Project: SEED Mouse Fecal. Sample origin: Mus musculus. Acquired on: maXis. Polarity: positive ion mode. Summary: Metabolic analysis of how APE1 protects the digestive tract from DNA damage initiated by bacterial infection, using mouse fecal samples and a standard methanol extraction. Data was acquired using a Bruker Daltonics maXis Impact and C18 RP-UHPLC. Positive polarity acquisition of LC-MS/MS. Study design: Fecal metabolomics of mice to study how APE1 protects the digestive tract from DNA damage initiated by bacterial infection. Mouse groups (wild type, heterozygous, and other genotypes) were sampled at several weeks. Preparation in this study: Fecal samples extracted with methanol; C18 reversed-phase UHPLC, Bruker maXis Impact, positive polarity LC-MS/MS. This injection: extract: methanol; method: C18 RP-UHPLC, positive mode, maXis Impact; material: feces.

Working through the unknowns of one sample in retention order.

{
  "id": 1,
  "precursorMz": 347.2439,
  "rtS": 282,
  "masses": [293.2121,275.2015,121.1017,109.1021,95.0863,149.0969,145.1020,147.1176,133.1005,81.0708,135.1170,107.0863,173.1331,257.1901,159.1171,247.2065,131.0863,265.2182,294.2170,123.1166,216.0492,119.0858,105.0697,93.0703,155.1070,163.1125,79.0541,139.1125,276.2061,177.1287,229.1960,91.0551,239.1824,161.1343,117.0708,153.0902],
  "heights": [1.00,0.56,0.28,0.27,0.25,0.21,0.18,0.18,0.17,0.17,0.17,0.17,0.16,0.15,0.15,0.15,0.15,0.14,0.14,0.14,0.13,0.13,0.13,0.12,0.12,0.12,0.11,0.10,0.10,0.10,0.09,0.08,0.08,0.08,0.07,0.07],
  "assignment": ["C18H29O3+ (3 H2O lost)","C18H27O2+ (H8O4 lost)","C9H13+","C8H13+","C7H11+","C10H13O+ (C8H22O5 lost)","C11H13+","C11H15+","","C6H9+","C10H15+","C8H11+","C13H17+ (C5H18O6 lost)","C18H25O+ (H10O5 lost)","C12H15+ (C6H20O6 lost)","C17H27O+ (CH8O5 lost)","C10H11+","C17H29O2+ (CH6O4 lost)","","C9H15+","","C9H11+","C8H9+","C7H9+","C9H15O2+ (C9H20O4 lost)","C11H15O+ (C7H20O5 lost)","C6H7+","C9H15O+","","C12H17O+ (C6H18O5 lost)","C17H25+ (CH10O6 lost)","C7H7+","","","C9H9+",""]
}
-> Likely formula C18H34O6 ([M+H]+, ion C18H35O6+). Likely class: Fatty Acyls. Confidence 0.99.
Ranked candidates for C18H34O6 [M+H]+: Phloionic acid, O=C(O)CCCCCCCC(O)C(O)CCCCCCCC(=O)O (0.30) | other (0.70)

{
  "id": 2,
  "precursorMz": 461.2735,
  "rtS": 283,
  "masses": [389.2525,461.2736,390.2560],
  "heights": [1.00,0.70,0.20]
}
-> Likely formula C21H42O9 ([M+Na]+, ion C21H42NaO9+). Confidence 0.78.
Ranked candidates for C21H42O9 [M+Na]+: CC(O)COC(C)COC(C)COC(C)COC(C)COC(C)COCCC(=O)O (0.24) | CC(O)COC(C)COC(C)COC(C)COC(C)COC(C)COC(C)C(=O)O (in silico) (0.11) | other (0.65)

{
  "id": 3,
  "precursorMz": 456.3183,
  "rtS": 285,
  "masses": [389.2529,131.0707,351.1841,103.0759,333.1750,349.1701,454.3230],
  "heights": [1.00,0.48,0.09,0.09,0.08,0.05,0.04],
  "assignment": ["C20H37O7+ (CH9NO2 lost)","C6H11O3+","","C5H11O2+","","",""]
}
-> Likely formula C21H42O9 ([M+NH4]+, ion C21H46NO9+). This scan alone may not settle the call. Confidence 0.73.

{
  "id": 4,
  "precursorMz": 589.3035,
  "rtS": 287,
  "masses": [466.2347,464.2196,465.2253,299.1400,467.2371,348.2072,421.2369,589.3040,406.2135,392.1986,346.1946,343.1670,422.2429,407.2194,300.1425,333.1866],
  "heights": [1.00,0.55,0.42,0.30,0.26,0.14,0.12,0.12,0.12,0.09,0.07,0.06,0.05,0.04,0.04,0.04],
  "assignment": ["C26H32N3O5+ (C7H9NO lost)","C26H30N3O5+ (C7H11NO lost)","C26H31N3O5+•","C17H19N2O3+","","C22H26N3O+","","precursor","C24H28N3O3+ (C9H13NO3 lost)","C23H26N3O3+ (C10H15NO3 lost)","","C19H23N2O4+","","","","C23H25O2+"]
}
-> Likely formula C33H40N4O6 ([M+H]+, ion C33H41N4O6+). Likely class: Tetrapyrroles and derivatives. Confidence 0.86.
Ranked candidates for C33H40N4O6 [M+H]+: CC=C1C(=CC2=NC(=Cc3[nH]c(CC4NC(=O)C(CC)=C4C)c(C)c3CCC(=O)O)C(CCC(=O)O)=C2C)NC(=O)C1C (in silico) (0.13) | other (0.87)

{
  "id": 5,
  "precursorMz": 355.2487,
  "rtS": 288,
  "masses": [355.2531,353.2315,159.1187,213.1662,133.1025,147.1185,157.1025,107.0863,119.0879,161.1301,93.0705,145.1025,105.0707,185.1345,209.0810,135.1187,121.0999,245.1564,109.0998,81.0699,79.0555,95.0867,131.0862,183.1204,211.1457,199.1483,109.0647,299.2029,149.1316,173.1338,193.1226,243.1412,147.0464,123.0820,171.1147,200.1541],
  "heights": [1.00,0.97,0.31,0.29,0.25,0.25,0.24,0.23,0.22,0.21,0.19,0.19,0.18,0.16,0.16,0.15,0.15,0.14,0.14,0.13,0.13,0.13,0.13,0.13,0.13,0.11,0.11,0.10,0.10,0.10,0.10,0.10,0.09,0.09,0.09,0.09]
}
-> Small ions: 173.1338 C13H17+, 157.1025 C12H13+, 131.0862 C10H11+, 107.0863 C8H11+, 105.0707 C8H9+, 93.0705 C7H9+, 81.0699 C6H9+. No formula scored well. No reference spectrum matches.

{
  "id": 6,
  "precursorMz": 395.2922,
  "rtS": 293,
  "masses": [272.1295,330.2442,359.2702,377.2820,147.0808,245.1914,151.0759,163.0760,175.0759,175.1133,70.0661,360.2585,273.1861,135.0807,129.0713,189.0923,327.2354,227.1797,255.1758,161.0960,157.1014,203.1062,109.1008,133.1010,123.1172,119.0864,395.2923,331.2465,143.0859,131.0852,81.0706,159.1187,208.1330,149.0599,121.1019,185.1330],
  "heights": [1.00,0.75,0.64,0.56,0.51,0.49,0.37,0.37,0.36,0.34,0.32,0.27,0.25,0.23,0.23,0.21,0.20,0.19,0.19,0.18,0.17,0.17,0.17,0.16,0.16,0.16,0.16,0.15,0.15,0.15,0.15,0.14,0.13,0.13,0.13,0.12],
  "assignment": ["","C21H32NO2+ (CH7NO2 lost)","C22H35N2O2+ (2 H2O lost)","C22H37N2O3+ (H2O lost)","C10H11O+","C17H25O+ (C5H14N2O3 lost)","C9H11O2+","C10H11O2+","C11H11O2+","","C4H8N+","","","C9H11O+","","C12H13O2+","","","","C11H13O+","C12H13+","C13H15O2+ (C9H24N2O2 lost)","C8H13+","C10H13+","C9H15+","C9H11+","precursor","","C11H11+","C10H11+","C6H9+","","C12H18NO2+ (C10H21NO2 lost)","C9H9O2+","C9H13+","C14H17+"]
}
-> Likely formula C22H38N2O4 ([M+H]+, ion C22H39N2O4+). This scan alone may not settle the call. Confidence 0.72.

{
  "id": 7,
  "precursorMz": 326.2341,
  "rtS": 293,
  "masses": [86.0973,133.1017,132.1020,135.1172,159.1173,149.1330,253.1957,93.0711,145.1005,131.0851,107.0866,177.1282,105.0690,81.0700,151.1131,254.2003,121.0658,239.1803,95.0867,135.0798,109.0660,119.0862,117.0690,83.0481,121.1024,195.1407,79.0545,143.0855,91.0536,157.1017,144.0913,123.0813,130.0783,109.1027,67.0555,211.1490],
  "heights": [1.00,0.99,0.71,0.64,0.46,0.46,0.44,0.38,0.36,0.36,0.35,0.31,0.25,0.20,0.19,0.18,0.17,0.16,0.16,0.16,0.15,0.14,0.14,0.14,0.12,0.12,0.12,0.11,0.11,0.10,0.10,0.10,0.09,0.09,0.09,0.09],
  "assignment": ["C5H12N+","C10H13+ (C8H19NO4 lost)","C6H14NO2+ (C12H18O2 lost)","C10H15+ (C8H17NO4 lost)","C12H15+ (C6H17NO4 lost)","C11H17+ (C7H15NO4 lost)","","C7H9+","","C10H11+ (C8H21NO4 lost)","C8H11+","C12H17O+ (C6H15NO3 lost)","","C6H9+","C10H15O+ (C8H17NO3 lost)","","C8H9O+","","C7H11+","","C7H9O+","C9H11+","","","C9H13+","","C6H7+","C11H11+ (C7H21NO4 lost)","C7H7+","C12H13+ (C6H19NO4 lost)","","C8H11O+","","","","C16H19+ (C2H13NO4 lost)"]
}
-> Best ion formula, uncertain: C18H32NO4+. This scan alone may not settle the call. Confidence 0.90.

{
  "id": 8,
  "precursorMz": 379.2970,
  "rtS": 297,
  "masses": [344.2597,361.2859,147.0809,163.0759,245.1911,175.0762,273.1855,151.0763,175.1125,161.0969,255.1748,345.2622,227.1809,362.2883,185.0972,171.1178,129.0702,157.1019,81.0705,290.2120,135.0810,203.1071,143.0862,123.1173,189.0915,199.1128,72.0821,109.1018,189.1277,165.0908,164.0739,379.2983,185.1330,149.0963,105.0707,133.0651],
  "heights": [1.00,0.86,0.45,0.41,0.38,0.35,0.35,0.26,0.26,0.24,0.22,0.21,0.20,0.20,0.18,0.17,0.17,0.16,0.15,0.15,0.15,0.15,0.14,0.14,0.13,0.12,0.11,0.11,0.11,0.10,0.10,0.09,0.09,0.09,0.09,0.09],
  "assignment": ["C22H34NO2+ (H2O + NH3 lost)","C22H37N2O2+ (H2O lost)","C10H11O+","C10H11O2+","C17H25O+ (C5H14N2O2 lost)","C11H11O2+","","C9H11O2+","C12H15O+","C11H13O+","","","","","C13H13O+ (C9H26N2O2 lost)","C13H15+","C10H9+","C12H13+","C6H9+","C18H28NO2+ (C4H11NO lost)","C9H11O+","C13H15O2+ (C9H24N2O lost)","C11H11+","C9H15+","C12H13O2+ (C10H26N2O lost)","C14H15O+ (C8H24N2O2 lost)","","C8H13+","C13H17O+ (C9H22N2O2 lost)","C10H13O2+","","precursor","C14H17+ (C8H22N2O3 lost)","C10H13O+","C8H9+","C9H9O+"]
}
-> Best ion formula, uncertain: C22H39N2O3+. Confidence 0.54.
